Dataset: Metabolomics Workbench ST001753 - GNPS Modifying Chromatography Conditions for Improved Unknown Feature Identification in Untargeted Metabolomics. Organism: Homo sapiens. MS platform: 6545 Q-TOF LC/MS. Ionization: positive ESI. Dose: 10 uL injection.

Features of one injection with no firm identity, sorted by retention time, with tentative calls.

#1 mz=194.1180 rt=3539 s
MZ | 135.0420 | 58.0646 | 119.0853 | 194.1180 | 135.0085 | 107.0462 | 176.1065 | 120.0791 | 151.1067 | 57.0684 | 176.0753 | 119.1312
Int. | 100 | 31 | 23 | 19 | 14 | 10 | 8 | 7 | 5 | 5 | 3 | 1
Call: Ion formula probably C11H16NO2+. The call may need more than this one scan. Much of the strong signal is not assigned to this ion.

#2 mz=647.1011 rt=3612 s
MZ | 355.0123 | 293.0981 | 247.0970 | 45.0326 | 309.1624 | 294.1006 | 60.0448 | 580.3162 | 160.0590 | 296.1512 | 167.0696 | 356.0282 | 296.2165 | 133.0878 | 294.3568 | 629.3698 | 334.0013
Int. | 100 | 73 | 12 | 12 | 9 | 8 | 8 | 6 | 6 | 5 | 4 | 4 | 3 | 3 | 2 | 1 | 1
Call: By mass alone: 60.0448 C2H6NO+, 45.0326 C2H5O+.

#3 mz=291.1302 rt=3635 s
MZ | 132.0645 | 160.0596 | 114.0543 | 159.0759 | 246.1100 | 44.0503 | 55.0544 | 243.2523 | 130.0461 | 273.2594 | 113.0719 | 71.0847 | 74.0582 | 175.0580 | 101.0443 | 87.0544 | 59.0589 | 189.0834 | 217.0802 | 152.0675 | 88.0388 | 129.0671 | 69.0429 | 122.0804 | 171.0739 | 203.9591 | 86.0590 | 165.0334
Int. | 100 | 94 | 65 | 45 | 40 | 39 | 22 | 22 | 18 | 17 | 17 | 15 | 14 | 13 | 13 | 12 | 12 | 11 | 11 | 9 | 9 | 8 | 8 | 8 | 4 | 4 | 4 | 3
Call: [M+H]+ of C10H18N4O6; a weak lead is NC(=O)CN(CCN(CC(=O)O)CC(=O)O)CC(N)=O or something close to it. (p = 0.50).
Peak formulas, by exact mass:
m/z 44.0503 C2H6N+
m/z 55.0544 C4H7+
m/z 71.0847 C5H11+
m/z 87.0544 C3H7N2O+
m/z 88.0388 C3H6NO2+
m/z 114.0543 C5H8NO2+
m/z 122.0804 C4H12NO3+
m/z 132.0645 C5H10NO3+
m/z 159.0759 C6H11N2O3+
m/z 160.0596 C6H10NO4+
Structure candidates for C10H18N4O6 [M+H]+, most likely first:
NC(=O)CN(CCN(CC(=O)O)CC(=O)O)CC(N)=O, p=0.32
NC(=O)CN(CCN(CC(N)=O)CC(=O)O)CC(=O)O, p=0.15
NC(=O)CN(CCN(CNC=O)CC(=O)O)COC=O, p=0.04
something else, p=0.49

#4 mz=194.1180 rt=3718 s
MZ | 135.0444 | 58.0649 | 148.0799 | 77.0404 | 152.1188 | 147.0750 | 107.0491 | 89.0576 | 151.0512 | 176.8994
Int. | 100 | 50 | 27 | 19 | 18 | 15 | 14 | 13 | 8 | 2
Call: [M]+ of C11H16NO2; best candidate, uncertain: (4-carboxyphenyl)methyl-trimethylazanium, C[N+](C)(C)Cc1ccc(C(=O)O)cc1. (p = 0.54).
Peak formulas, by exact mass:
m/z 58.0649 C3H8N+
m/z 107.0491 C7H7O+ (loss of C4H9NO)
m/z 135.0444 C8H7O2+ (loss of C3H9N)
Structure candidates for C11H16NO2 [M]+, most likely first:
(4-carboxyphenyl)methyl-trimethylazanium, C[N+](C)(C)Cc1ccc(C(=O)O)cc1, p=0.54
(3-carboxyphenyl)methyl-trimethylazanium, C[N+](C)(C)Cc1cccc(C(=O)O)c1, p=0.06
something else, p=0.40

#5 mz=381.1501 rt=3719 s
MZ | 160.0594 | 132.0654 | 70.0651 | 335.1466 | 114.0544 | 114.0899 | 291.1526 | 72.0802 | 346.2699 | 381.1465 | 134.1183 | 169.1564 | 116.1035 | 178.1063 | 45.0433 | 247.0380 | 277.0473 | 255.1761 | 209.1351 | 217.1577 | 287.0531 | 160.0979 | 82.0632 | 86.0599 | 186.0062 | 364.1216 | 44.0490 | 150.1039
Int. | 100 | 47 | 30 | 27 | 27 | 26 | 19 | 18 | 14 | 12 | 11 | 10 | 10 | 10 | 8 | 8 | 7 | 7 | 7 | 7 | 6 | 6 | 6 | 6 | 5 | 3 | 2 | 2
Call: [M+H]+ of C14H24N2O10; best candidate, uncertain: EGTA, O=C(O)CN(CCOCCOCCN(CC(=O)O)CC(=O)O)CC(=O)O. This ion alone may not settle the call. (p = 0.61).
Peak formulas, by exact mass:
m/z 70.0651 C4H8N+
m/z 72.0802 C4H10N+
m/z 86.0599 C4H8NO+
m/z 114.0544 C5H8NO2+
m/z 132.0654 C5H10NO3+
m/z 134.1183 C6H16NO2+
m/z 160.0594 C6H10NO4+
m/z 178.1063 C7H16NO4+
m/z 381.1465 precursor

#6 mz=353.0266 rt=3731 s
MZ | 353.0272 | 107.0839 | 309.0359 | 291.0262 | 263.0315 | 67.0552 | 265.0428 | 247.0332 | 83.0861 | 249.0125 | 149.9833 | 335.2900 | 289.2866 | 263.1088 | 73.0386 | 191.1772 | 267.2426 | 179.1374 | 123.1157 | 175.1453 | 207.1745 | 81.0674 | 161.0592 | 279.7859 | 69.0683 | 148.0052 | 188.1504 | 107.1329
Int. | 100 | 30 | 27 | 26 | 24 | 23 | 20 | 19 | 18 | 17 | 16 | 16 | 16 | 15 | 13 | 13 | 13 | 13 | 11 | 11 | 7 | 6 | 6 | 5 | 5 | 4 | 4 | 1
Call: Neutral losses: CO2 to 309.0359. By mass alone: 83.0861 C6H11+.

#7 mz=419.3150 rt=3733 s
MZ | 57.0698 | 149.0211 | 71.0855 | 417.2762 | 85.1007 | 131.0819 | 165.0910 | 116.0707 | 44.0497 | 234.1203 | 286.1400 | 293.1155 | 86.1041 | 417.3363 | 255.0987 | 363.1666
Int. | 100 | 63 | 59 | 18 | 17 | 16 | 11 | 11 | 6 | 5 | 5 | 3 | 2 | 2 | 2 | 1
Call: [M+H]+ of C26H42O4; a weak lead is Diisononyl phthalate, CC(C)CCCCCCOC(=O)c1ccccc1C(=O)OCCCCCCC(C)C or something close to it. Class: Benzene and substituted derivatives. A better scan would help confirm this. (p = 0.59).
Peak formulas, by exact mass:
m/z 57.0698 C4H9+
m/z 71.0855 C5H11+
m/z 85.1007 C6H13+
m/z 165.0910 C10H13O2+
Structure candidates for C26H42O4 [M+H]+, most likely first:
Diisononyl phthalate, CC(C)CCCCCCOC(=O)c1ccccc1C(=O)OCCCCCCC(C)C, p=0.59
Bis(3,5,5-trimethylhexyl) phthalate, CC(CCOC(=O)c1ccccc1C(=O)OCCC(C)CC(C)(C)C)CC(C)(C)C, p=0.06
something else, p=0.35

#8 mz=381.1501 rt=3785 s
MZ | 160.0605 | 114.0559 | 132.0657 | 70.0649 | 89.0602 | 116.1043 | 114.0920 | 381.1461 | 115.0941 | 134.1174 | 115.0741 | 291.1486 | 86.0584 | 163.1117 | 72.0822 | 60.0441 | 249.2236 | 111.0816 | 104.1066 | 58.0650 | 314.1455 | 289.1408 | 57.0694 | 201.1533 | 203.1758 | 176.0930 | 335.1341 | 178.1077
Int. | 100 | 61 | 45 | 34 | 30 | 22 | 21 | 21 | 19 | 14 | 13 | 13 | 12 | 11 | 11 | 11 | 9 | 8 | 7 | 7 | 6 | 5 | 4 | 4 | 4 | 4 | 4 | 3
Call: [M+H]+ of C14H24N2O10; best candidate, uncertain: EGTA, O=C(O)CN(CCOCCOCCN(CC(=O)O)CC(=O)O)CC(=O)O. (p = 0.52).
Peak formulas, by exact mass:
m/z 57.0694 C4H9+
m/z 58.0650 C3H8N+
m/z 60.0441 C2H6NO+
m/z 70.0649 C4H8N+
m/z 89.0602 C4H9O2+
m/z 104.1066 C5H14NO+
m/z 114.0920 C6H12NO+
m/z 132.0657 C5H10NO3+
m/z 134.1174 C6H16NO2+
m/z 160.0605 C6H10NO4+
m/z 163.1117 C11H15O+
m/z 203.1758 C10H23N2O2+
m/z 314.1455 C11H24NO9+ (loss of C3HNO)
m/z 381.1461 precursor
Structure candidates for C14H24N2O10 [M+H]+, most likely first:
EGTA, O=C(O)CN(CCOCCOCCN(CC(=O)O)CC(=O)O)CC(=O)O, p=0.52
CCN(CC(=O)O)C(OCCOC(C(=O)O)N(CC)CC(=O)O)C(=O)O, p=0.05
CC(OCCN(CC(=O)O)CC(=O)O)OCCN(CC(=O)O)CC(=O)O, p=0.05
C=C(OO)N(CCOCCOCCN(CC(=O)O)CC(=O)O)C(=C)OO, p=0.03
O=C(O)CN(CCN(CC(=O)OCCO)CC(=O)OCCO)CC(=O)O, p=0.03
something else, p=0.32
